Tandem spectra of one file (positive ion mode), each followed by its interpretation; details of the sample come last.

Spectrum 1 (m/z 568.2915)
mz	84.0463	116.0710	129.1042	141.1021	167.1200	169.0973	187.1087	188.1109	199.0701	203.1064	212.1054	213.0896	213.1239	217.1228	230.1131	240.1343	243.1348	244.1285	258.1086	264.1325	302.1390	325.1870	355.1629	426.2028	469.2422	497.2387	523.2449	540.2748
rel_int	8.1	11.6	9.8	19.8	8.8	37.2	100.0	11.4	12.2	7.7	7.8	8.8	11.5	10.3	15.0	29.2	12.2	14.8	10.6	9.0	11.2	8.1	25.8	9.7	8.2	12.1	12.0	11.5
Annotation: Small ions: 129.1042 C6H13N2O+, 116.0710 C5H10NO2+, 84.0463 C4H6NO+. Elutes at 2.7 min.

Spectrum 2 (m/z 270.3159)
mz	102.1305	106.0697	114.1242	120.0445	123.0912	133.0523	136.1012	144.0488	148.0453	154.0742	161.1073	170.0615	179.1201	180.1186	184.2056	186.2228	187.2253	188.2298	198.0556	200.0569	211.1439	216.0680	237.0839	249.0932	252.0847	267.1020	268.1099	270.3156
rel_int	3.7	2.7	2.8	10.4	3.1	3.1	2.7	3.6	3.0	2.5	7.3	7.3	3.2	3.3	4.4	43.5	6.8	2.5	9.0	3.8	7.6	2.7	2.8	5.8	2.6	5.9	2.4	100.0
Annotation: Tentative composition C18H40N+. Elutes at 3.1 min.

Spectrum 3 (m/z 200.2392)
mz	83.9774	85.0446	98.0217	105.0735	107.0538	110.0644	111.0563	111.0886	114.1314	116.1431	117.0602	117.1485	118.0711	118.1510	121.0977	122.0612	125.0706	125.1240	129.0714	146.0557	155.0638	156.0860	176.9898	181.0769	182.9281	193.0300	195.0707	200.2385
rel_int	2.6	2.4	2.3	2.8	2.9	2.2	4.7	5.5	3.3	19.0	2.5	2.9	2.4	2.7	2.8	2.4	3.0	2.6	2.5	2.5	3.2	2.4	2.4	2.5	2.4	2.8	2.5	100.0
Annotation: Tentative composition C13H30N+. This scan alone may not settle the call. Elutes at 3.2 min.

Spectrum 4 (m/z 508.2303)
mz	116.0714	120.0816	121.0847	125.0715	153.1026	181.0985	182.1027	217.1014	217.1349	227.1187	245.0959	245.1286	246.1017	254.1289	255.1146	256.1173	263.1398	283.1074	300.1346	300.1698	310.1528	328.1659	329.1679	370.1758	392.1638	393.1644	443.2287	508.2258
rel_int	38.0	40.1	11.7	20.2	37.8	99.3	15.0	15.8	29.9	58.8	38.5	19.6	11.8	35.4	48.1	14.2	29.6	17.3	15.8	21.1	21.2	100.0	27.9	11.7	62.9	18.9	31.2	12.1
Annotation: C24H35N4O6S+; most likely C24H34N4O6S as [M+H]+. No structure assigned. Likely class: Polypeptides. What was isolated is the M+1 isotope of that ion. (p = 0.86). Elutes at 3.1 min.

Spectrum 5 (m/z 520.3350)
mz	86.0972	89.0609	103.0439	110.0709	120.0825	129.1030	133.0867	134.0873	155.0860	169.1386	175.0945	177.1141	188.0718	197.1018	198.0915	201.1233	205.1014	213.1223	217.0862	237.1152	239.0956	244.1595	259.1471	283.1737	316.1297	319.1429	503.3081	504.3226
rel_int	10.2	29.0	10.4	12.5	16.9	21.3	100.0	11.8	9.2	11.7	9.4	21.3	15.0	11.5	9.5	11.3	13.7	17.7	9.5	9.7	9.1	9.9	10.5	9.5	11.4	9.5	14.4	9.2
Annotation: Likely undecaethylene glycol, OCCOCCOCCOCCOCCOCCOCCOCCOCCOCCOCCO (C22H46O12, [M+NH4]+). Likely class: Organooxygen compounds. (p = 0.85). Elutes at 3.3 min.
Candidates for C22H46O12 [M+NH4]+, with the chance of each: 0.85 undecaethylene glycol, OCCOCCOCCOCCOCCOCCOCCOCCOCCOCCOCCO | 0.15 none of these
Assigned peaks: m/z 89.0609 C4H9O2+ | m/z 133.0867 C6H13O3+ | m/z 155.0860 C12H11+ | m/z 177.1141 C8H17O4+ | m/z 188.0718 C11H10NO2+ | m/z 197.1018 C7H17O6+ | m/z 198.0915 C13H12NO+ | m/z 205.1014 C16H13+ | m/z 217.0862 C13H13O3+ | m/z 259.1471 C20H19+ | m/z 283.1737 C12H27O7+ | m/z 503.3081 C22H47O12+ (NH3 lost)

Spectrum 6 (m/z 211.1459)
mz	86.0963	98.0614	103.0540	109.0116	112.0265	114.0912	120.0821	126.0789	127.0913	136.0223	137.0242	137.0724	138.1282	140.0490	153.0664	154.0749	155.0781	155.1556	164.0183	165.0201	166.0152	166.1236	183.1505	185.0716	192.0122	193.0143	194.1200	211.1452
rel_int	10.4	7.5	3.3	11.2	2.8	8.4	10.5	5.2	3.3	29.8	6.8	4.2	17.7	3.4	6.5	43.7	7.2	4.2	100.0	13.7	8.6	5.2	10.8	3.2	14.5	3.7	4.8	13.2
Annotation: Ion formula C11H19N2O2+; adduct and structure open. Much of the strong signal is not assigned to this ion. Elutes at 2.8 min.

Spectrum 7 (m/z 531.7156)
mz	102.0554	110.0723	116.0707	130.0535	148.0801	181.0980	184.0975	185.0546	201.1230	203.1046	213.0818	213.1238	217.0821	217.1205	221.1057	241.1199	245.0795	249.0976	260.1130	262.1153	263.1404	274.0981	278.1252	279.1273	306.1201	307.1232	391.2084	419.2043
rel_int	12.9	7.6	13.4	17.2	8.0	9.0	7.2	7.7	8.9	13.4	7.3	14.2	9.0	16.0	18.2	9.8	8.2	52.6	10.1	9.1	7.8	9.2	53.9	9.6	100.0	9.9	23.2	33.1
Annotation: Small ions: 116.0707 C5H10NO2+, 102.0554 C4H8NO2+. Elutes at 2.7 min.

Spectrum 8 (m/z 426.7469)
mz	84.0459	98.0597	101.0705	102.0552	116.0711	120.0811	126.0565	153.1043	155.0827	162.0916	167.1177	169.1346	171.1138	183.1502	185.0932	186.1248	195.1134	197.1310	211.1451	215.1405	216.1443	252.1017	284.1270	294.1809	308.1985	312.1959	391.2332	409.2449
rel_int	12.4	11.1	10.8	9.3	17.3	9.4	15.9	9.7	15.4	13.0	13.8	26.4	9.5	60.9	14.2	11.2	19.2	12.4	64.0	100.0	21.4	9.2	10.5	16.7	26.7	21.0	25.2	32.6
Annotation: Small ions: 153.1043 C8H13N2O+, 116.0711 C5H10NO2+, 102.0552 C4H8NO2+, 101.0705 C4H9N2O+, 84.0459 C4H6NO+. Elutes at 3.1 min.

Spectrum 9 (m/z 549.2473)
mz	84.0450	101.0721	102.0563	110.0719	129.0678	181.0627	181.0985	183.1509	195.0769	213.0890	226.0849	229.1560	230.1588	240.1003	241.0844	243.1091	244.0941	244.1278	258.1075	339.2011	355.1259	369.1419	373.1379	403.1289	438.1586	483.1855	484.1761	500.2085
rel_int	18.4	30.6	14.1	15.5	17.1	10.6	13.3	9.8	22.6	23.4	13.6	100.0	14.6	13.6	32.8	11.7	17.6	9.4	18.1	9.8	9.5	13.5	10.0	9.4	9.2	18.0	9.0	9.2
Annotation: Small ions: 102.0563 C4H8NO2+, 101.0721 C4H9N2O+, 84.0450 C4H6NO+. Elutes at 2.9 min.

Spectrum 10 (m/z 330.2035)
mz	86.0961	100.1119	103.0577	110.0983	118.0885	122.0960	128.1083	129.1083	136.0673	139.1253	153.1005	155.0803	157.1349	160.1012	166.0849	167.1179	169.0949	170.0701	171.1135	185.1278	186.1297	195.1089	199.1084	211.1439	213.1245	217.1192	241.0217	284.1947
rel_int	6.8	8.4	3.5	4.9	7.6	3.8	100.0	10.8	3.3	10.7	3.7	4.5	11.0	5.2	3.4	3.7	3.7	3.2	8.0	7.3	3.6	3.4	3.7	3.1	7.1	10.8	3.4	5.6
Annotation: C15H28N3O5+; most likely C15H27N3O5 as [M+H]+. No structure assigned. (p = 0.87). Elutes at 3.1 min.
Assigned peaks: m/z 86.0961 C5H12N+ | m/z 100.1119 C6H14N+ | m/z 110.0983 C7H12N+ | m/z 128.1083 C7H14NO+ | m/z 155.0803 C7H11N2O2+ | m/z 157.1349 C8H17N2O+ | m/z 171.1135 C8H15N2O2+ | m/z 185.1278 C9H17N2O2+ | m/z 213.1245 C10H17N2O3+ | m/z 217.1192 C9H17N2O4+ | m/z 284.1947 C14H26N3O3+ (CH2O2 lost)

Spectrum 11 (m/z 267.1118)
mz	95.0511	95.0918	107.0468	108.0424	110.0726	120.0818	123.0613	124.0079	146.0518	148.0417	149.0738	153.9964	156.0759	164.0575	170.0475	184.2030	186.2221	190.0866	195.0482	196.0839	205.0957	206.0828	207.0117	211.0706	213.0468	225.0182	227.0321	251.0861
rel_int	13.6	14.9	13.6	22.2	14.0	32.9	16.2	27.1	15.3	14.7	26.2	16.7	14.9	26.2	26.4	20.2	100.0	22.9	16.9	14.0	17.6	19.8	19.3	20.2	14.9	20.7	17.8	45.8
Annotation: Tentative composition C14H16N2NaO2+. Another ion of the same compound would help confirm this. Much of the strong signal is not assigned to this ion. Elutes at 3.3 min.

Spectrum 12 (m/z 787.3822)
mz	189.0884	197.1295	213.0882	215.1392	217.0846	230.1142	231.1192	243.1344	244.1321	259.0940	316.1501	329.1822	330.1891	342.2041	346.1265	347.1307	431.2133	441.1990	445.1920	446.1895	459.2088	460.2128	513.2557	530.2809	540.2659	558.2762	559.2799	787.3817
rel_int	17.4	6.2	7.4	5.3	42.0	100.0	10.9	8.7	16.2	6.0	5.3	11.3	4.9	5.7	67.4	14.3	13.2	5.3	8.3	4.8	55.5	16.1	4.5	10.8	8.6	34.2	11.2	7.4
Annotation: C33H55N8O14+; most likely C33H54N8O14 as [M+H]+. No structure assigned. (p = 0.71). Elutes at 2.8 min.
Assigned peaks: m/z 197.1295 C10H17N2O2+ | m/z 215.1392 C10H19N2O3+ | m/z 787.3817 precursor

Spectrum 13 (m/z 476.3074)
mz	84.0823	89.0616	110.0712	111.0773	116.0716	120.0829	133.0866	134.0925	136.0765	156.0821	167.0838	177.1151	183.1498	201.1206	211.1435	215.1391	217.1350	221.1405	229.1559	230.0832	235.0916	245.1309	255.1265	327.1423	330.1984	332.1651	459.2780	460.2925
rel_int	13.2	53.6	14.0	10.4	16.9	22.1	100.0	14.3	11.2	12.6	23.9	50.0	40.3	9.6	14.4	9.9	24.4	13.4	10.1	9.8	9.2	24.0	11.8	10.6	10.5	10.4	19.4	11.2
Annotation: Tentative composition C20H46NO11+. (p = 0.74). Elutes at 3.1 min.
Assigned peaks: m/z 89.0616 C4H9O2+ | m/z 133.0866 C6H13O3+ | m/z 156.0821 C11H10N+ | m/z 167.0838 C13H11+ | m/z 245.1309 C19H17+ | m/z 459.2780 C20H43O11+ (NH3 lost)

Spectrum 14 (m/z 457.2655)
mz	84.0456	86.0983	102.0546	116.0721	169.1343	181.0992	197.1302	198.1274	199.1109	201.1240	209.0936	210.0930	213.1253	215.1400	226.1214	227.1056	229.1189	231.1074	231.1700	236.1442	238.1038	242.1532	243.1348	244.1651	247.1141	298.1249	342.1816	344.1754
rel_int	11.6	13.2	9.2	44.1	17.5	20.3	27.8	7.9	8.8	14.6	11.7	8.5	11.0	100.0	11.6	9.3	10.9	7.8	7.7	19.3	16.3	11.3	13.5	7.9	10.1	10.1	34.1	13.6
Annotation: C21H37N4O7+; most likely C21H36N4O7 as [M+H]+. No structure assigned. This scan alone may not settle the call. (p = 0.92). Elutes at 3.0 min.
Assigned peaks: m/z 84.0456 C4H6NO+ | m/z 86.0983 C5H12N+ | m/z 102.0546 C4H8NO2+ | m/z 116.0721 C5H10NO2+ | m/z 169.1343 C9H17N2O+ | m/z 197.1302 C10H17N2O2+ | m/z 198.1274 C14H16N+ | m/z 199.1109 C14H15O+ | m/z 201.1240 C9H17N2O3+ | m/z 209.0936 C10H13N2O3+ | m/z 210.0930 C14H12NO+ | m/z 215.1400 C10H19N2O3+ | m/z 227.1056 C15H15O2+ | m/z 229.1189 C10H17N2O4+ | m/z 231.1074 C8H15N4O4+ | m/z 231.1700 C11H23N2O3+ | m/z 236.1442 C17H18N+ | m/z 238.1038 C7H16N3O6+ | m/z 242.1532 C16H20NO+ | m/z 243.1348 C11H19N2O4+ | m/z 244.1651 C11H22N3O3+ | m/z 247.1141 C18H15O+ | m/z 342.1816 C19H24N3O3+

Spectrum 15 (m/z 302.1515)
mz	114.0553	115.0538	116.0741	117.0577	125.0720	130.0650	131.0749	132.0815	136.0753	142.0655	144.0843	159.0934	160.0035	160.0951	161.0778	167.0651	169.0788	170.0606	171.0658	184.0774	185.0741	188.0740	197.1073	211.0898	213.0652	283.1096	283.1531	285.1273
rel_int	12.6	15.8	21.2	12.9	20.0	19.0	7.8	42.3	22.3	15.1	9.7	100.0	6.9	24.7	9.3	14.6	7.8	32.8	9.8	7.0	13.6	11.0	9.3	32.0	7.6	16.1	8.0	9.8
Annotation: Tentatively trp-pro, NC(Cc1c[nH]c2ccccc12)C(=O)N1CCCC1C(=O)O or a related isomer (C16H19N3O3, [M+H]+). Likely class: Carboxylic acids and derivatives. (p = 0.64). Elutes at 3.0 min.
Candidates for C16H19N3O3 [M+H]+, with the chance of each: 0.64 trp-pro, NC(Cc1c[nH]c2ccccc12)C(=O)N1CCCC1C(=O)O | 0.36 none of these
Assigned peaks: m/z 114.0553 C5H8NO2+ | m/z 115.0538 C9H7+ | m/z 125.0720 C6H9N2O+ | m/z 130.0650 C9H8N+ | m/z 132.0815 C9H10N+ | m/z 136.0753 C8H10NO+ | m/z 142.0655 C10H8N+ | m/z 159.0934 C10H11N2+ | m/z 170.0606 C11H8NO+ | m/z 184.0774 C12H10NO+ | m/z 197.1073 C13H13N2+ | m/z 213.0652 C12H9N2O2+ (C4H11NO lost)

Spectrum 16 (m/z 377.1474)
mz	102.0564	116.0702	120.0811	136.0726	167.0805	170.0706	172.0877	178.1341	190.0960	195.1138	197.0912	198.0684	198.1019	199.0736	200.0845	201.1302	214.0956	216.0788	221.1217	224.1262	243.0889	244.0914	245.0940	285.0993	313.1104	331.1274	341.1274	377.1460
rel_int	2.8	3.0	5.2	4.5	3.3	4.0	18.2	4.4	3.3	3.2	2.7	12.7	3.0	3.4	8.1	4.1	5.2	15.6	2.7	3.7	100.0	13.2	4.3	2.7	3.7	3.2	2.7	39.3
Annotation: Likely Riboflavin, Cc1cc2nc3c(=O)[nH]c(=O)nc-3n(CC(O)C(O)C(O)CO)c2cc1C (C17H20N4O6, [M+H]+). Likely class: Pteridines and derivatives. (p = 0.90). Elutes at 2.9 min.
Candidates for C17H20N4O6 [M+H]+, with the chance of each: 0.90 Riboflavin, Cc1cc2nc3c(=O)[nH]c(=O)nc-3n(CC(O)C(O)C(O)CO)c2cc1C | 0.10 none of these
Assigned peaks: m/z 120.0811 C8H10N+ | m/z 136.0726 C3H10N3O3+ | m/z 170.0706 C10H8N3+ | m/z 172.0877 C10H10N3+ | m/z 178.1341 C10H16N3+ | m/z 377.1460 precursor

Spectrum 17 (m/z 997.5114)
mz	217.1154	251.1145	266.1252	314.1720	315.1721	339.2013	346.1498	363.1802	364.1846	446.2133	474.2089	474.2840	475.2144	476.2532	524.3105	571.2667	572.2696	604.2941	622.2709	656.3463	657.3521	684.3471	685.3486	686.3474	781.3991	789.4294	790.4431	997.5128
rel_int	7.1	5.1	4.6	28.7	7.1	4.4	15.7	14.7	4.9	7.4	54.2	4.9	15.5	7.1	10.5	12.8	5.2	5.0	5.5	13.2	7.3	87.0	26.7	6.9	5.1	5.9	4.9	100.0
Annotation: C46H69N12O13+; most likely C46H68N12O13 as [M+H]+. No structure assigned. (p = 0.71). Elutes at 3.0 min.
Candidates for C46H68N12O13 [M+H]+, with the chance of each: 0.08 CC(C)CC(NC(=O)C1CCCN1C(=O)C(CCC(N)=O)NC(=O)C(Cc1cnc[nH]1)NC(=O)C1CCCN1C(=O)C1CCC(=O)N1)C(=O)N1CCCC1C(=O)N1CCCC1C(=O)NC(C(=O)O)C(C)O (in silico) | 0.03 CCC(C)C(NC(=O)C1CCCN1C(=O)C(CCC(N)=O)NC(=O)C(Cc1cnc[nH]1)NC(=O)C1CCCN1C(=O)C1CCC(=O)N1)C(=O)N1CCCC1C(=O)N1CCCC1C(=O)NC(C(=O)O)C(C)O (in silico) | 0.89 none of these

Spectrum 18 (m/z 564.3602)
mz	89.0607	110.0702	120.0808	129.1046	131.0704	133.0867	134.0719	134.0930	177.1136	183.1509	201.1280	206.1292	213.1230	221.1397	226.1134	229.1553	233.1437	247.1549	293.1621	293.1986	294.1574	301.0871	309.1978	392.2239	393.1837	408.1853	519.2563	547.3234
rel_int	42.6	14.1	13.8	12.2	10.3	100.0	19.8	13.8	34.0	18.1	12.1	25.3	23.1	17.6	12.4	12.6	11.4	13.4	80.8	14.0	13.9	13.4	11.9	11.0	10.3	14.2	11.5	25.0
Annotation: Tentative composition C24H54NO13+. (p = 0.74). Elutes at 3.4 min.
Assigned peaks: m/z 89.0607 C4H9O2+ | m/z 131.0704 C6H11O3+ | m/z 133.0867 C6H13O3+ | m/z 177.1136 C8H17O4+ | m/z 201.1280 C14H17O+ | m/z 221.1397 C10H21O5+ | m/z 247.1549 C12H23O5+ | m/z 294.1574 C12H24NO7+

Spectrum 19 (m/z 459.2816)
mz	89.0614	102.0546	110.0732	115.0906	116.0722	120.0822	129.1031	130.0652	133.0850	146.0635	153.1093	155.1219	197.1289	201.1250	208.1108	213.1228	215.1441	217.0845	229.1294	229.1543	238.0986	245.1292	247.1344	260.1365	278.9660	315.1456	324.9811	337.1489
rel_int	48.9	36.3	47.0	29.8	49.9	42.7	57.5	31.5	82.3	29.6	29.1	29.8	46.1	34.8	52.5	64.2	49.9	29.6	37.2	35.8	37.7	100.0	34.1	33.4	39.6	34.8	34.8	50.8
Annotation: Small ions: 116.0722 C5H10NO2+, 102.0546 C4H8NO2+, 89.0614 C4H9O2+. Elutes at 3.2 min.

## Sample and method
Source given for the study: environmental samples
MS platform: maXis
Preparation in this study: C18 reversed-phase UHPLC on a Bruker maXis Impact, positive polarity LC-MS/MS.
Material: bacterial isolate
Setting: cave
Dataset: Cave Bacteria Metabolic Profiling
MassIVE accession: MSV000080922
